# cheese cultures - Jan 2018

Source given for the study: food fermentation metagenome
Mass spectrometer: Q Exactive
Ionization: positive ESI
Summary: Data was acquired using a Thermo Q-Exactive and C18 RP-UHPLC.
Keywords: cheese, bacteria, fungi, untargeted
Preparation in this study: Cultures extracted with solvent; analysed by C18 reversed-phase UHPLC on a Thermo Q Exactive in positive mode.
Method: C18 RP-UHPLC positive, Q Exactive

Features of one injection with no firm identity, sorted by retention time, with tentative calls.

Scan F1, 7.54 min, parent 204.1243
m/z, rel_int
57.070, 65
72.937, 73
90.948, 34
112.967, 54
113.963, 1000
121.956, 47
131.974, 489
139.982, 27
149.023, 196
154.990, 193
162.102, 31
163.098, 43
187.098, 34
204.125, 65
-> Tentative composition C10H14N5+. The call may need more than this one scan. Some main peaks are unassigned, so the spectrum may be mixed.

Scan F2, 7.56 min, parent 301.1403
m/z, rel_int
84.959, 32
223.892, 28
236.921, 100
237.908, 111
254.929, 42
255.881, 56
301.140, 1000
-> Tentative composition C16H22NaO4+. This scan alone may not settle the call.

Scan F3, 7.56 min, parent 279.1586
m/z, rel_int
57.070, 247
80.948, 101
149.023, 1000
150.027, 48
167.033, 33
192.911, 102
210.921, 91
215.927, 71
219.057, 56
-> Ranked ion formulas (unconfirmed): C16H23O4+ 0.37.

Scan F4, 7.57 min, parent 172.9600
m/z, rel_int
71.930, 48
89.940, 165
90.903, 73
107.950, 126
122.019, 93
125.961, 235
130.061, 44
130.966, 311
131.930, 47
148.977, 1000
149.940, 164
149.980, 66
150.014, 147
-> Likely inorganic or metal-containing ion.

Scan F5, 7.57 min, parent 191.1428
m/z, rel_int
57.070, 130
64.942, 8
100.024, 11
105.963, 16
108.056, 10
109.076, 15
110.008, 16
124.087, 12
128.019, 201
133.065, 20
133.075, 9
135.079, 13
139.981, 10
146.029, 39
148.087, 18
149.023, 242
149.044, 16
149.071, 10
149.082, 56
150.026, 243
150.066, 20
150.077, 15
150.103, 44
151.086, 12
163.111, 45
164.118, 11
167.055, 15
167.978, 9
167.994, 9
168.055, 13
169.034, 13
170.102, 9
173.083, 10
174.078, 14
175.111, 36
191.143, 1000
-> Tentative composition C13H19O+. Possibly formed in the source.

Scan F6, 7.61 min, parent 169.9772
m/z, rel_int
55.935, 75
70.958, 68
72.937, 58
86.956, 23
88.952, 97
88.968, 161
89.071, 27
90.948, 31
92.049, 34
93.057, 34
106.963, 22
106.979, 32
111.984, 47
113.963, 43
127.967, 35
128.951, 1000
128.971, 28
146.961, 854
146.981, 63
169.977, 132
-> Likely inorganic or metal-containing ion.

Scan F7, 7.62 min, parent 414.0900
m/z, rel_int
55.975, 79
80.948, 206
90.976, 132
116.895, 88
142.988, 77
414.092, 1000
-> Likely inorganic or metal-containing ion.

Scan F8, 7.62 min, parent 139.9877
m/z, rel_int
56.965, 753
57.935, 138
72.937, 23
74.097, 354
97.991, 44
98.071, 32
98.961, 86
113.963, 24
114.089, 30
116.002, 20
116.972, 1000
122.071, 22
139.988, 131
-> Likely inorganic or metal-containing ion.

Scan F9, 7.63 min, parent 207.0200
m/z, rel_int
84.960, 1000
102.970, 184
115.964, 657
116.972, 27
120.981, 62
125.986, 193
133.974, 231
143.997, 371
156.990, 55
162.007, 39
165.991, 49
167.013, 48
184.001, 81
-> Likely inorganic or metal-containing ion.

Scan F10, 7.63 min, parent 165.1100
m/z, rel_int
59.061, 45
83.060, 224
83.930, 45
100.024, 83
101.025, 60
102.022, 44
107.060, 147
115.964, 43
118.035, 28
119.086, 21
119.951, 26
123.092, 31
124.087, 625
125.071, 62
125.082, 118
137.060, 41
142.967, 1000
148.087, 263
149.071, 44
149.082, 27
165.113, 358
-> Unknown.

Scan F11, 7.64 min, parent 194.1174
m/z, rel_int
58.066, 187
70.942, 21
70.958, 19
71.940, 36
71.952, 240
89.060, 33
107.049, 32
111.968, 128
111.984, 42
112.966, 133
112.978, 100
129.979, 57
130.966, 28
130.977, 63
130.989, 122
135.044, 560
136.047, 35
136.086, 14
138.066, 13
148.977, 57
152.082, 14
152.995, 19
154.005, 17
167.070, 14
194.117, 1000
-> Ion C11H16NO2+, likely [M]+ of C11H16NO2; structure open.

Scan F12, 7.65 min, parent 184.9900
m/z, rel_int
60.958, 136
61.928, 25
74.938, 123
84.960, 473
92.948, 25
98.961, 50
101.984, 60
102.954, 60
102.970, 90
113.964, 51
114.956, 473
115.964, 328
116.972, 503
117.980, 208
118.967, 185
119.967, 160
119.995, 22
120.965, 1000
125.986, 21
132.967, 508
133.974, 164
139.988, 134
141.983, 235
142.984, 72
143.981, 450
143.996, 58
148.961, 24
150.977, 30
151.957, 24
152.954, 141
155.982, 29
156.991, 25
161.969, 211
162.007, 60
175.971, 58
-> Likely inorganic or metal-containing ion.

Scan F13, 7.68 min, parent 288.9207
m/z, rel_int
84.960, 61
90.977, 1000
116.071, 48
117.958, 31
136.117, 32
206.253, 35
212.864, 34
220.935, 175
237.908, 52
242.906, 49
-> Likely inorganic or metal-containing ion.

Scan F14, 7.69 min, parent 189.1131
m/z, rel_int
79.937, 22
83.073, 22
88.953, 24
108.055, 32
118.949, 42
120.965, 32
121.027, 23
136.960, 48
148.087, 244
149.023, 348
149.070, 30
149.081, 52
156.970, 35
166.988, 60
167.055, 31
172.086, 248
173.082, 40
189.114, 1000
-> Composition C10H13N4+; not identified further.

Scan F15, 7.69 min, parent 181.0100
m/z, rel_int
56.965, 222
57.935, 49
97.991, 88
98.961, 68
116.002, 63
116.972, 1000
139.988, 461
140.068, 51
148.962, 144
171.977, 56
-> Likely inorganic or metal-containing ion.

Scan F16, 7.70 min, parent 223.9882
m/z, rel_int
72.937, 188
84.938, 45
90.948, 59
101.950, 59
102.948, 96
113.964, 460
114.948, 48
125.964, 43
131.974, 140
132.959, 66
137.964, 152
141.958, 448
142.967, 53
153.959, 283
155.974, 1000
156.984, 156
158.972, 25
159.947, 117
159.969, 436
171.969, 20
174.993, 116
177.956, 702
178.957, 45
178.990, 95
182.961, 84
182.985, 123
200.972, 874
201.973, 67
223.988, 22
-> Likely inorganic or metal-containing ion.
